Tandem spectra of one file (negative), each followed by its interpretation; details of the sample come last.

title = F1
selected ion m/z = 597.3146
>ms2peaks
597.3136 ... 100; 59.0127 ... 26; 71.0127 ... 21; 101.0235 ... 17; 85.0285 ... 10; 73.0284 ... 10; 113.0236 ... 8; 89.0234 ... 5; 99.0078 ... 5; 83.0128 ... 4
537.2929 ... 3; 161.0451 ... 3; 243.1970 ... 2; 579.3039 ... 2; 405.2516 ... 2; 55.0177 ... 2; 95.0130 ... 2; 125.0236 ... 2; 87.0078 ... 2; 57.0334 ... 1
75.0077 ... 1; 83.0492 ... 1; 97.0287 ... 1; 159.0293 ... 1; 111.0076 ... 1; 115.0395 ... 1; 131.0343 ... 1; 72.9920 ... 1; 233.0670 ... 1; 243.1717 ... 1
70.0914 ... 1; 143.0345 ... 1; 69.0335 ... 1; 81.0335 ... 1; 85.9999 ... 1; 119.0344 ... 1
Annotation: Neutral losses: C2H4O2 to 537.2929. Tentative formulas, best first: C28H45N4O10- (96% of fragment height). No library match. Energy setting: 27.5.

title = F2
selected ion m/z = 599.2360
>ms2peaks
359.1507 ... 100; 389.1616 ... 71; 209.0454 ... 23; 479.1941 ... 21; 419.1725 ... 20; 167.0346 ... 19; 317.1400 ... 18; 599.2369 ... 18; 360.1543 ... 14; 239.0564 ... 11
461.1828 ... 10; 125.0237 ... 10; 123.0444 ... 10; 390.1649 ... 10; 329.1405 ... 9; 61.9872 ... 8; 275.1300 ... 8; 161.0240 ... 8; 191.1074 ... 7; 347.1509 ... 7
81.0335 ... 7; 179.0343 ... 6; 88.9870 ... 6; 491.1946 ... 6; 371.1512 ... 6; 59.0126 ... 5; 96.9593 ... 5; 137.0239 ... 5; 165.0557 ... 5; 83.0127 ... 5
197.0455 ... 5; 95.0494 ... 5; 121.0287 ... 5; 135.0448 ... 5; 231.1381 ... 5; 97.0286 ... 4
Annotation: Neutral losses: C6H12O6 to 419.1725. Tentative formulas, best first: C29H35N4O10- (93% of fragment height). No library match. Energy setting: 27.5.

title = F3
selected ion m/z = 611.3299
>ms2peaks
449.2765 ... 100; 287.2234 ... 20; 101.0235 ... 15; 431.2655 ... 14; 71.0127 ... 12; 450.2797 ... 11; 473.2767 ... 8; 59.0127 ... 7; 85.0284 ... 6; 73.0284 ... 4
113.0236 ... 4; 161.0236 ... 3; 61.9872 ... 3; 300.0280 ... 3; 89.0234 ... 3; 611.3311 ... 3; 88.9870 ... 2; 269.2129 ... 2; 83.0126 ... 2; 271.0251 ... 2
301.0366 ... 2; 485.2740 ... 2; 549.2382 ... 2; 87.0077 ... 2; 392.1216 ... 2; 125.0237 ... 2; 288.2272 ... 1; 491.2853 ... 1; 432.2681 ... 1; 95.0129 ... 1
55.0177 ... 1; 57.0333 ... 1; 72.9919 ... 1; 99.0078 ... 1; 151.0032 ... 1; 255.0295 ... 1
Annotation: Neutral losses: C6H10O5 to 449.2765, C12H20O10 to 287.2234. No formula scored well. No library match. Energy setting: 27.5.

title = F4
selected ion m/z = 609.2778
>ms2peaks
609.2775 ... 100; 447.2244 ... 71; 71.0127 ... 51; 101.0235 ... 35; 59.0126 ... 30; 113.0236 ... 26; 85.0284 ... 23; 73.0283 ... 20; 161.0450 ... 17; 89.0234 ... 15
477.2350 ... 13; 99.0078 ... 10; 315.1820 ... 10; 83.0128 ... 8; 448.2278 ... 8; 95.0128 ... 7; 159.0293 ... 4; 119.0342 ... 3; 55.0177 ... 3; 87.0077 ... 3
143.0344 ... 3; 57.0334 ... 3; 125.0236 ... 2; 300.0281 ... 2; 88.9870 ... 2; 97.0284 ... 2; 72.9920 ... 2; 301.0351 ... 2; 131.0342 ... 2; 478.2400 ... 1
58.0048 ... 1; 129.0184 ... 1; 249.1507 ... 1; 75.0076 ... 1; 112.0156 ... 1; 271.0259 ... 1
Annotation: Neutral losses: C5H8O4 to 477.2350, C6H10O5 to 447.2244. Tentative formulas, best first: C28H41N4O11- (96% of fragment height). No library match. Energy setting: 27.5.

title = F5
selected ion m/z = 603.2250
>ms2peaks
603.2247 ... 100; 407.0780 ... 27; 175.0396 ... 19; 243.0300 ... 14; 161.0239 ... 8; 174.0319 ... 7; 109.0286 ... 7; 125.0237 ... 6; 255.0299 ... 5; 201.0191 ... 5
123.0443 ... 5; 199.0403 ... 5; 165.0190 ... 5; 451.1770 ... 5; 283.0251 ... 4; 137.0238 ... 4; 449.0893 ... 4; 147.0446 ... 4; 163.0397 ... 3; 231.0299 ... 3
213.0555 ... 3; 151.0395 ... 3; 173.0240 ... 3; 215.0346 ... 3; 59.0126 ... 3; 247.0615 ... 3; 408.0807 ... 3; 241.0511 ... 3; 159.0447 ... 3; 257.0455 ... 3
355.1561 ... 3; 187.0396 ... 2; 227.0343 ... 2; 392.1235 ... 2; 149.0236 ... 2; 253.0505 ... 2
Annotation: Tentative formulas, best first: C35H31N4O6- (95% of fragment height). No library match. Energy setting: 27.5.

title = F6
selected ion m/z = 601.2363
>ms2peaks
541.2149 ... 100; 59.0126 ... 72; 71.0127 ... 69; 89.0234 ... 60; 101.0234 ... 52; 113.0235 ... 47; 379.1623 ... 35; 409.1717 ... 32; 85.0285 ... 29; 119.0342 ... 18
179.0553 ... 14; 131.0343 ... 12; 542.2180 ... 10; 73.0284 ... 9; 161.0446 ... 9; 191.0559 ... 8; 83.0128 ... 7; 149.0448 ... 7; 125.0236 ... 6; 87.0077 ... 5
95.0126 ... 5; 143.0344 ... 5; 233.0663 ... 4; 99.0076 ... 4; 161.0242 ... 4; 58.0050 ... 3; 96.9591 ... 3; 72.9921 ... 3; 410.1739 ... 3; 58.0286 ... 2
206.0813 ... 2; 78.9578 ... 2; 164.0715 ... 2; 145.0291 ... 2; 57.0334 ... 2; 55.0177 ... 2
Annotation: Neutral losses: C2H4O2 to 541.2149. Tentative formulas, best first: C25H37N4O13- (97% of fragment height). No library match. Energy setting: 27.5.

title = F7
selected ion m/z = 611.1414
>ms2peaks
611.1418 ... 100 [C30H27O14- precursor]; 269.0462 ... 85 [C15H9O5-]; 125.0237 ... 63 [C6H5O3-]; 259.0617 ... 61 [C14H11O5-]; 287.0570 ... 39 [C15H11O6-]; 161.0240 ... 33 [C9H5O3-]; 151.0032 ... 25; 323.0779 ... 15 [C15H15O8-]; 178.9986 ... 13; 133.0288 ... 13 [C8H5O2-]
135.0446 ... 12 [C8H7O2-]; 179.0345 ... 11 [C9H7O4-]; 593.1315 ... 9 [C30H25O13- loss of H2O]; 302.0386 ... 8; 145.0290 ... 8 [C9H5O2-]; 59.0127 ... 8; 107.0130 ... 8; 301.0360 ... 8 [C15H9O7-]; 57.0334 ... 7; 83.0128 ... 7
270.0498 ... 7; 152.0108 ... 7; 215.0716 ... 7 [C13H11O3-]; 303.0421 ... 6; 71.0127 ... 6; 177.0554 ... 6 [C10H9O3-]; 153.0190 ... 6 [C7H5O4-]; 243.0668 ... 6 [C14H11O4-]; 65.0022 ... 6; 173.0606 ... 6 [C11H9O2-]
176.0109 ... 5; 117.0338 ... 5 [C8H5O-]; 201.0555 ... 5 [C12H9O3-]; 146.0323 ... 5; 241.0505 ... 5 [C14H9O4-]; 225.0557 ... 5 [C14H9O3-]
Annotation: Likely formula C30H28O14 ([M-H]-, ion C30H27O14-). Energy setting: 27.5.

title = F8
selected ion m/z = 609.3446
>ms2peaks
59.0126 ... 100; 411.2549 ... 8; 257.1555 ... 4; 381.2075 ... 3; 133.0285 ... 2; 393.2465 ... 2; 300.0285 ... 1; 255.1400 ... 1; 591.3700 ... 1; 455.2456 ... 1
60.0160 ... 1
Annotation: Tentative formulas, best first: C37H45N4O4- (92% of fragment height). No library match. Energy setting: 27.5.

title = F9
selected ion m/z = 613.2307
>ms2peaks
165.0553 ... 100 [C9H9O3-]; 195.0661 ... 94 [C10H11O4-]; 150.0317 ... 86 [C8H6O3-•]; 165.0189 ... 24 [C8H5O4-]; 225.0770 ... 21 [C11H13O5-]; 180.0425 ... 19 [C9H8O4-•]; 149.0238 ... 18 [C8H5O3-]; 417.1565 ... 16 [C22H25O8-]; 181.0503 ... 13 [C9H9O4-]; 166.0267 ... 12 [C8H6O4-•]
122.0366 ... 12 [C7H6O2-•]; 387.1474 ... 11; 137.0240 ... 8 [C7H5O3-]; 565.2073 ... 8 [C31H33O10- loss of CH4O2]; 179.0345 ... 7 [C9H7O4-]; 161.0237 ... 6 [C9H5O3-]; 121.0287 ... 6 [C7H5O2-]; 196.0693 ... 6; 151.0375 ... 5; 164.0473 ... 5
392.1220 ... 4; 151.0028 ... 4; 166.0582 ... 4; 61.9872 ... 4; 93.0335 ... 4; 210.0528 ... 4; 135.0443 ... 3; 136.0158 ... 3; 133.0291 ... 3; 59.0127 ... 3
205.0504 ... 3; 613.2291 ... 3 [C32H37O12- precursor]; 418.1593 ... 3; 167.0346 ... 2; 403.1375 ... 2; 357.1360 ... 2
Annotation: [M-H]- of C32H38O12; a weak lead is buddlenol C, COc1cc(C(O)C(CO)Oc2c(OC)cc(C3OCC4C(c5cc(OC)c(O)c(OC)c5)OCC34)cc2OC)ccc1O or something close to it. Likely class: Furanoid lignans. Energy setting: 27.5.
Ranked candidates for C32H38O12 [M-H]-: buddlenol C, COc1cc(C(O)C(CO)Oc2c(OC)cc(C3OCC4C(c5cc(OC)c(O)c(OC)c5)OCC34)cc2OC)ccc1O: 0.38; COc1cc(OC(CO)C(O)c2cc(OC)c(O)c(OC)c2)ccc1C1OCC2C(c3cc(OC)c(O)c(OC)c3)OCC12: 0.03; none of these: 0.59

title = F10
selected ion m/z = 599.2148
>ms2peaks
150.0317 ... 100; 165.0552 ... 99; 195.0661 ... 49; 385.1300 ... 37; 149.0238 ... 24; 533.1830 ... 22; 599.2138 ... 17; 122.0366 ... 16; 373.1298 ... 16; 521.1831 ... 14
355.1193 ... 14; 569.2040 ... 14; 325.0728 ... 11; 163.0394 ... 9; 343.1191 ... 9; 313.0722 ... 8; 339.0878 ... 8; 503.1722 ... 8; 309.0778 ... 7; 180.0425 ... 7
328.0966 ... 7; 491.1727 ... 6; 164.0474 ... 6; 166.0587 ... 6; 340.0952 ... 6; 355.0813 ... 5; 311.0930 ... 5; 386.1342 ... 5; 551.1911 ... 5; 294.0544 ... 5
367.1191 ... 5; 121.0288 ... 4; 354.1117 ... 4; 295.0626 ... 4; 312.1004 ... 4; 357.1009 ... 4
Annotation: Neutral losses: CH2O to 569.2040. Low-mass fragments fit 122.0366 C5H4N3O-. No formula scored well. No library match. Energy setting: 27.5.

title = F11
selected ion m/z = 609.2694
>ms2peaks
609.2693 ... 100 [C27H46O13P- precursor]; 152.9953 ... 84 [C3H6O5P-]; 78.9580 ... 59; 241.0123 ... 24 [C6H10O8P-]; 293.2132 ... 15 [C18H29O3-]; 96.9687 ... 13; 315.0496 ... 12 [C9H16O10P-]; 235.1707 ... 10 [C15H23O2-]; 223.0015 ... 9 [C6H8O7P-]; 275.2022 ... 8 [C18H27O2-]
171.0060 ... 2; 223.1700 ... 2; 71.0491 ... 2; 300.0277 ... 2; 59.0126 ... 2; 294.2158 ... 1; 259.0237 ... 1; 271.0252 ... 1; 153.9985 ... 1; 242.0158 ... 1
333.0592 ... 1; 255.0298 ... 1; 276.2051 ... 1; 316.0531 ... 1
Annotation: Tentatively the lipid LPI 18:3;O (C27H47O13P, [M-H]-). Energy setting: 27.5.

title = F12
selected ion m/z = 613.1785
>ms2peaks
153.0188 ... 100 [C7H5O4-]; 151.0396 ... 47 [C8H7O3-]; 459.1520 ... 45 [C20H27O12-]; 151.0032 ... 18; 123.0444 ... 16 [C7H7O2-]; 83.0128 ... 11; 150.0317 ... 9; 125.0238 ... 7 [C6H5O3-]; 269.0458 ... 7 [C15H9O5-]; 109.0285 ... 6
107.0130 ... 5; 460.1549 ... 5; 154.0222 ... 4; 65.0020 ... 3; 68.9969 ... 2; 152.0428 ... 2; 149.0239 ... 2; 57.0333 ... 2; 59.0125 ... 2; 161.0238 ... 1
85.0283 ... 1; 67.0177 ... 1; 81.0334 ... 1; 122.0366 ... 1; 225.0568 ... 1; 71.0127 ... 1; 101.0237 ... 1; 193.0508 ... 1; 137.0240 ... 1
Annotation: Tentative composition C27H33O16-. Energy setting: 27.5.

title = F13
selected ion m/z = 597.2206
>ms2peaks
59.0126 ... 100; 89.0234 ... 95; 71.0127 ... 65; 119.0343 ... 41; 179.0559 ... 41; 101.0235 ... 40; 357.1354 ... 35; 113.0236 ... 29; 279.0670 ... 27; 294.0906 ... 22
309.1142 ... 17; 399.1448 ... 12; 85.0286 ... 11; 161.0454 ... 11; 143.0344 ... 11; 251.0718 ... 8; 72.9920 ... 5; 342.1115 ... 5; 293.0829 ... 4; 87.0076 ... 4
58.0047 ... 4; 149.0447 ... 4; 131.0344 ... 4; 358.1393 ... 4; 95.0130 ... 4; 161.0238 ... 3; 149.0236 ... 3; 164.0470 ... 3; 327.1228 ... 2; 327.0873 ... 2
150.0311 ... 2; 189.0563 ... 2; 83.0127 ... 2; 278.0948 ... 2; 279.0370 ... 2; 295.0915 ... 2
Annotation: Tentative formulas, best first: C29H33N4O10- (98% of fragment height). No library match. Energy setting: 27.5.

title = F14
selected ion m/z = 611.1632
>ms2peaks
151.0031 ... 100; 285.0411 ... 78 [C15H9O6-]; 107.0130 ... 36; 65.0021 ... 33; 611.1632 ... 29 [C27H31O16- precursor]; 151.0394 ... 24 [C8H7O3-]; 123.0444 ... 16 [C7H7O2-]; 83.0128 ... 12; 125.0236 ... 11 [C6H5O3-]; 133.0287 ... 8 [C8H5O2-]
152.0111 ... 7; 150.0317 ... 7; 286.0447 ... 7; 178.9980 ... 6; 135.0444 ... 6 [C8H7O2-]; 199.0396 ... 5 [C12H7O3-]; 459.1534 ... 4; 175.0396 ... 4; 241.0507 ... 4; 485.1285 ... 4
257.0457 ... 4; 303.0513 ... 4; 63.0229 ... 3; 109.0287 ... 2; 185.0609 ... 2; 149.0238 ... 2; 169.0137 ... 2; 124.0156 ... 2; 171.0444 ... 2; 59.0125 ... 2
105.0338 ... 2; 217.0505 ... 2; 177.0196 ... 2; 213.0566 ... 1; 122.0363 ... 1; 57.0333 ... 1
Annotation: [M-H]- of C27H32O16; a weak lead is CC1OC(OC2C(=O)c3c(O)cc(O)cc3OC2c2ccc(O)c(O)c2)C(O)C(OC2OC(CO)C(O)C(O)C2O)C1O or something close to it. Likely class: Flavonoids. Energy setting: 27.5.

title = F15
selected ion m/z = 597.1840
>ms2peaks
357.0987 ... 100 [C19H17O7-]; 387.1093 ... 79 [C20H19O8-]; 167.0345 ... 35 [C8H7O4-]; 477.1414 ... 33 [C23H25O11-]; 209.0455 ... 32 [C10H9O5-]; 417.1202 ... 27 [C21H21O9-]; 597.1827 ... 22 [C27H33O15- precursor]; 315.0881 ... 20 [C17H15O6-]; 123.0444 ... 18 [C7H7O2-]; 125.0237 ... 16 [C6H5O3-]
239.0564 ... 13 [C11H11O6-]; 139.0394 ... 12 [C7H7O3-]; 459.1305 ... 11 [C23H23O10-]; 179.0347 ... 10 [C9H7O4-]; 358.1020 ... 10; 189.0555 ... 9 [C11H9O3-]; 119.0495 ... 9 [C8H7O-]; 165.0553 ... 9 [C9H9O3-]; 388.1125 ... 8; 489.1418 ... 8 [C24H25O11-]
81.0335 ... 8; 327.0874 ... 8 [C18H15O6-]; 137.0601 ... 7 [C8H9O2-]; 345.0987 ... 7 [C18H17O7-]; 83.0127 ... 7; 93.0336 ... 6; 95.0492 ... 6; 135.0445 ... 6 [C8H7O2-]; 97.0285 ... 6; 221.0454 ... 5 [C11H9O5-]
137.0238 ... 5 [C7H5O3-]; 163.0394 ... 5 [C9H7O3-]; 369.0990 ... 5 [C20H17O7-]; 197.0453 ... 5 [C9H9O5-]; 193.0505 ... 5 [C10H9O4-]; 478.1479 ... 5
Annotation: [M-H]- of C27H34O15; best candidate, uncertain: Phloretin + C-Hex, C-Hex, O=C(CCc1ccc(O)cc1)c1c(O)c(C2OC(CO)C(O)C(O)C2O)c(O)c(C2OC(CO)C(O)C(O)C2O)c1O. Energy setting: 27.5.
Ranked candidates for C27H34O15 [M-H]-: Phloretin + C-Hex, C-Hex, O=C(CCc1ccc(O)cc1)c1c(O)c(C2OC(CO)C(O)C(O)C2O)c(O)c(C2OC(CO)C(O)C(O)C2O)c1O: 0.53; none of these: 0.47

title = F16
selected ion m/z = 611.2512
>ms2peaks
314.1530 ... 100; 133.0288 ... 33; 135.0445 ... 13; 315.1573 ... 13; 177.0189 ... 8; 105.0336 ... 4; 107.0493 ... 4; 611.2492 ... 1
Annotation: Tentative formulas, best first: C34H35N4O7- (100% of fragment height). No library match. Energy setting: 27.5.

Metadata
Species named by the depositors: Michelia maudiae
Acquired on: Q Exactive
Data set: Reference metabolome of Michelia maudiae, several tissues, redundant spectra removed
